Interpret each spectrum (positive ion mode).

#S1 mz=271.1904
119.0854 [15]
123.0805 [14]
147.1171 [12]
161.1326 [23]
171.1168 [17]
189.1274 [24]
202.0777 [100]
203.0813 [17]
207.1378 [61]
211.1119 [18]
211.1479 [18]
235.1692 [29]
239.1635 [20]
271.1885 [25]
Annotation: Ion formula C15H27O4+; adduct and structure open. This ion alone may not settle the call. Confidence 0.98. tR 497 s.
Fragment ions: 271.1885 C15H27O4+ (precursor); 239.1635 C14H23O3+ loss of CH4O; 235.1692 C15H23O2+ loss of 2 H2O; 207.1378 C13H19O2+ loss of C2H8O2; 189.1274 C13H17O+ loss of C2H10O3; 171.1168 C13H15+; 161.1326 C12H17+; 147.1171 C11H15+; 119.0854 C9H11+

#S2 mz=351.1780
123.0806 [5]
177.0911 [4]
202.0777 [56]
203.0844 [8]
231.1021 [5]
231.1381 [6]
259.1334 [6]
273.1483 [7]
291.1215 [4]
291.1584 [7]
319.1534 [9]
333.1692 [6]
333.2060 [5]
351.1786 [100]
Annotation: Best ion formula, uncertain: C17H28NaO6+. This ion alone may not settle the call. tR 498 s.

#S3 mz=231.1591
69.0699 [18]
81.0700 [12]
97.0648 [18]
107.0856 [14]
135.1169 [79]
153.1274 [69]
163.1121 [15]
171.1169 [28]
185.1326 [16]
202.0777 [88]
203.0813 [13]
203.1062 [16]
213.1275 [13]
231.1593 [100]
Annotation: Ion formula C12H23O4+; adduct and structure open. Confidence 1.00. tR 499 s.
Fragment ions: 231.1593 C12H23O4+ (precursor); 163.1121 C11H15O+ loss of CH8O3; 153.1274 C10H17O+ loss of C2H6O3; 135.1169 C10H15+ loss of C2H8O4; 107.0856 C8H11+; 97.0648 C6H9O+; 81.0700 C6H9+; 69.0699 C5H9+

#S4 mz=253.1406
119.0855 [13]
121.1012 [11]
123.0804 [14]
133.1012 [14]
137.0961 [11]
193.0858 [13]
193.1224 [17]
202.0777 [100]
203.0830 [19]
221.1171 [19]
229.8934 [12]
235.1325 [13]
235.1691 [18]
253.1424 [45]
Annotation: Ion formula C12H22NaO4+; adduct and structure open. This ion alone may not settle the call. tR 499 s.

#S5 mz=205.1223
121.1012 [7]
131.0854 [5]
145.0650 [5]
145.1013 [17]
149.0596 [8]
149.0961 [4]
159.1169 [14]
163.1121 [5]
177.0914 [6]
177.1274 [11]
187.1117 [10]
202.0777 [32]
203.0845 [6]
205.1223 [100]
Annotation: Ion formula C13H17O2+; adduct and structure open. Confidence 1.00. tR 500 s.
Fragment ions: 205.1223 C13H17O2+ (precursor); 187.1117 C13H15O+ loss of H2O; 177.1274 C12H17O+ loss of CO; 177.0914 C11H13O2+ loss of C2H4; 163.1121 C11H15O+ loss of C2H2O; 159.1169 C12H15+ loss of CH2O2; 149.0961 C10H13O+ loss of C3H4O; 149.0596 C9H9O2+ loss of C4H8; 145.1013 C11H13+ loss of C2H4O2; 145.0650 C10H9O+ loss of C3H8O; 131.0854 C10H11+ loss of C3H6O2; 121.1012 C9H13+ loss of C4H4O2

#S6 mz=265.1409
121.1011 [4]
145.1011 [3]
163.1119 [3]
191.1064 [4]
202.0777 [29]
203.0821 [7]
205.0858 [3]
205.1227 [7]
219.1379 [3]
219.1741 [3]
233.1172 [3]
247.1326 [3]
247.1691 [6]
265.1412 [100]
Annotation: Best ion formula, uncertain: C13H22NaO4+. This ion alone may not settle the call. tR 501 s.

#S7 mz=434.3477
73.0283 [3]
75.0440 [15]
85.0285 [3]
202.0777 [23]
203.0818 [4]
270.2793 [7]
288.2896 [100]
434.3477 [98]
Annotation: Ion formula C23H48NO6+; adduct and structure open. This scan alone may not settle the call. Confidence 0.94. tR 502 s.
Fragment ions: 434.3477 C23H48NO6+ (precursor); 288.2896 C17H38NO2+; 270.2793 C17H36NO+; 75.0440 C3H7O2+

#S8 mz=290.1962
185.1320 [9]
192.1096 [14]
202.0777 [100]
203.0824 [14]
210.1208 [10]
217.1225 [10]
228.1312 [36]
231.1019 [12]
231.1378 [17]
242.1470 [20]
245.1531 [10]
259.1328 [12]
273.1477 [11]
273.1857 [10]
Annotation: Best ion formula, uncertain: C14H28NO5+. Much of the strong signal is not assigned to this ion. tR 505 s.

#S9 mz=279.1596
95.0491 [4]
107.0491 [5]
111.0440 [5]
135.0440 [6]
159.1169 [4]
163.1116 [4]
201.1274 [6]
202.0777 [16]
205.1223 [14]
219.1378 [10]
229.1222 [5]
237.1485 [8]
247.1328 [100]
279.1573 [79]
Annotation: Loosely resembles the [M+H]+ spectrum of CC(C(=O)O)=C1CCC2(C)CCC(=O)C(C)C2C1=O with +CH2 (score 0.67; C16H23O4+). Ranked ion formulas (unconfirmed): C16H23O4+ (score 0.79, explains 93%). The first would be C16H22O4 as [M+H]+. If C16H23O4+: main product ions: 247.1328 C15H19O3+, 237.1485 C14H21O3+, 229.1222 C15H17O2+, 219.1378 C14H19O2+, 205.1223 C13H17O2+, 201.1274 C14H17O+, 163.1116 C11H15O+, 159.1169 C12H15+, 135.0440 C8H7O2+, 111.0440 C6H7O2+, 107.0491 C7H7O+, 95.0491 C6H7O+. Neutral losses: CH4O to 247.1328, C2H4O2 to 219.1378. tR 507 s.

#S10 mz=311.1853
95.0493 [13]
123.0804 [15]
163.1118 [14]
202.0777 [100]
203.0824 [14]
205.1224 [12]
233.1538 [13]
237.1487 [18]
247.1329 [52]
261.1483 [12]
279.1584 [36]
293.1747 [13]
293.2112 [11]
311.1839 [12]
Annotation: Likely formula C17H26O5 ([M+H]+, ion C17H27O5+). Confidence 0.85. tR 508 s.
Fragment ions: 311.1839 C17H27O5+ (precursor); 293.1747 C17H25O4+ loss of H2O; 279.1584 C16H23O4+ loss of CH4O; 261.1483 C16H21O3+ loss of CH6O2; 247.1329 C15H19O3+ loss of C2H8O2; 237.1487 C14H21O3+ loss of C3H6O2; 233.1538 C15H21O2+ loss of C2H6O3; 205.1224 C13H17O2+; 163.1118 C11H15O+; 95.0493 C6H7O+

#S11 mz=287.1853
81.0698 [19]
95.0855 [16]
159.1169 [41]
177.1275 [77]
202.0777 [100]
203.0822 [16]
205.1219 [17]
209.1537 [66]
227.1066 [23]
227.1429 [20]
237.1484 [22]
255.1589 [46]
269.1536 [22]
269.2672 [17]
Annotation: Best ion formula, uncertain: C15H27O5+. Confidence 0.56. tR 509 s.
Fragment ions: 255.1589 C14H23O4+ loss of CH4O; 237.1484 C14H21O3+ loss of CH6O2; 209.1537 C13H21O2+ loss of C2H6O3; 205.1219 C13H17O2+ loss of C2H10O3; 177.1275 C12H17O+; 159.1169 C12H15+; 95.0855 C7H11+; 81.0698 C6H9+

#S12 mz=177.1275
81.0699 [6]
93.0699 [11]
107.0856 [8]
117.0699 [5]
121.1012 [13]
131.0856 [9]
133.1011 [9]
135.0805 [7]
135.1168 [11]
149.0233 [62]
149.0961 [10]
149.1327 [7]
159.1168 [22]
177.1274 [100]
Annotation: Ion formula C12H17O+; adduct and structure open. Confidence 1.00. tR 509 s.
Fragment ions: 177.1274 C12H17O+ (precursor); 159.1168 C12H15+ loss of H2O; 149.1327 C11H17+ loss of CO; 149.0961 C10H13O+ loss of C2H4; 135.1168 C10H15+ loss of C2H2O; 135.0805 C9H11O+ loss of C3H6; 133.1011 C10H13+ loss of C2H4O; 131.0856 C10H11+ loss of C2H6O; 121.1012 C9H13+ loss of C3H4O; 117.0699 C9H9+ loss of C3H8O; 107.0856 C8H11+ loss of C4H6O; 93.0699 C7H9+ loss of C5H8O; 81.0699 C6H9+ loss of C6H8O

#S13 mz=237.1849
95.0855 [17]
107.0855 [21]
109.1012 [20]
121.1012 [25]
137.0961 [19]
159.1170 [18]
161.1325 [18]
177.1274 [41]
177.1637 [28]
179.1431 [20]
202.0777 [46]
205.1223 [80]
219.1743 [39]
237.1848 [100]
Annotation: Ion formula C15H25O2+; adduct and structure open. Confidence 1.00. tR 510 s.
Fragment ions: 237.1848 C15H25O2+ (precursor); 219.1743 C15H23O+ loss of H2O; 179.1431 C12H19O+ loss of C3H6O; 177.1637 C13H21+ loss of C2H4O2; 177.1274 C12H17O+ loss of C3H8O; 161.1325 C12H17+ loss of C3H8O2; 159.1170 C12H15+ loss of C3H10O2; 137.0961 C9H13O+; 121.1012 C9H13+; 109.1012 C8H13+; 107.0855 C8H11+; 95.0855 C7H11+

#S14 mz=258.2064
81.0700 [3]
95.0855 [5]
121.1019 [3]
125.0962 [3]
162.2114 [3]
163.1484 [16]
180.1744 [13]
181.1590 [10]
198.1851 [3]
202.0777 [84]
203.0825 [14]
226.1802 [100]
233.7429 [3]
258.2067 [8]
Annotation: Likely formula C14H27NO3 ([M+H]+, ion C14H28NO3+). Likely class: Fatty Acyls. This scan alone may not settle the call. Confidence 0.92. tR 510 s.
Fragment ions: 258.2067 C14H28NO3+ (precursor); 226.1802 C13H24NO2+ loss of CH4O; 181.1590 C12H21O+ loss of C2H7NO2; 180.1744 C12H22N+ loss of C2H6O3; 163.1484 C12H19+ loss of C2H9NO3; 95.0855 C7H11+

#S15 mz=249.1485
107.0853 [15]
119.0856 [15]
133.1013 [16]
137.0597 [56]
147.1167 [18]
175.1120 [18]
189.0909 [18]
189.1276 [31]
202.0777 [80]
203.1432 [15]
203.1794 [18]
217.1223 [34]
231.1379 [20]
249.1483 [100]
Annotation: Likely formula C15H20O3 ([M+H]+, ion C15H21O3+). Confidence 0.74. tR 510 s.
Fragment ions: 249.1483 C15H21O3+ (precursor); 231.1379 C15H19O2+ loss of H2O; 217.1223 C14H17O2+ loss of CH4O; 203.1432 C14H19O+ loss of CH2O2; 189.1276 C13H17O+ loss of C2H4O2; 189.0909 C12H13O2+ loss of C3H8O; 175.1120 C12H15O+ loss of C3H6O2; 147.1167 C11H15+; 137.0597 C8H9O2+; 133.1013 C10H13+; 119.0856 C9H11+; 107.0853 C8H11+

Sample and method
Listed for the study as a whole: Synechococcus, environmental samples
Acquired on: Orbitrap Exploris 480
Study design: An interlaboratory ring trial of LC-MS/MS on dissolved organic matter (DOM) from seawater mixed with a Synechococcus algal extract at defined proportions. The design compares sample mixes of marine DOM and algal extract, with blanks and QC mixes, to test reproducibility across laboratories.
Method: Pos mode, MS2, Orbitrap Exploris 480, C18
Material: marine DOM extract only
Project: DOM Interlab Ring Trial LCMS - Lab 26
MassIVE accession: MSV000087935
